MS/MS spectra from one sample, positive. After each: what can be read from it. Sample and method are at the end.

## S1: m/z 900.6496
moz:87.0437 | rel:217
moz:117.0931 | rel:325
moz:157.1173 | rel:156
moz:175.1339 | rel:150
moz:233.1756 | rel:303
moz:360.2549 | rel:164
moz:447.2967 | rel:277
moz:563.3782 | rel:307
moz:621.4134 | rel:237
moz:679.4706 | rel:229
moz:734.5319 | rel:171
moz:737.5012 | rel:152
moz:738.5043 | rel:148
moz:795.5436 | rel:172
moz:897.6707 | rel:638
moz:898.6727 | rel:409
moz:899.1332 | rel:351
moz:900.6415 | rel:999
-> Fragments with one fitting formula: 87.0437 C4H7O2+. Formula: undetermined. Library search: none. RT = 555 s

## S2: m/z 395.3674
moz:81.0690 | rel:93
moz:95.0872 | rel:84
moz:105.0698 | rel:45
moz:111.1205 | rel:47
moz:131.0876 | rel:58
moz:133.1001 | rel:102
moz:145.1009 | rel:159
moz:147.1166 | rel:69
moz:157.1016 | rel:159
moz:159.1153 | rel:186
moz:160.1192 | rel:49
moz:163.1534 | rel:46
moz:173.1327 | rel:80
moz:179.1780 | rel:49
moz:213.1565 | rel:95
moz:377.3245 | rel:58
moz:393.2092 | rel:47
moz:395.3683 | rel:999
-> Tentative composition C29H47+. This scan alone may not settle the call. RT = 556 s

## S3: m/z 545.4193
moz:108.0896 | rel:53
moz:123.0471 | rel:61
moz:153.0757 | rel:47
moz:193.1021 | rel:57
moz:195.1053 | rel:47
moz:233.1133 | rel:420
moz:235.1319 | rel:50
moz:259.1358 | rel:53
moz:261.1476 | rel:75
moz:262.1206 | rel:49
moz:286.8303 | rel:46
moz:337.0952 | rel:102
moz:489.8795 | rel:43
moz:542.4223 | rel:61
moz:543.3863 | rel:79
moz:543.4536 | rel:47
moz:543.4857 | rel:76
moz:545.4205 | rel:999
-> Tentative composition C34H57O5+. RT = 555 s

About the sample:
Species: Homo sapiens
Mass spectrometer: maXis
Study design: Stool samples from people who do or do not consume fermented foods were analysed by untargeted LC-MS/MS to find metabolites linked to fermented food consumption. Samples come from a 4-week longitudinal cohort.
This injection: material: feces
Data set: Danone fermentation study
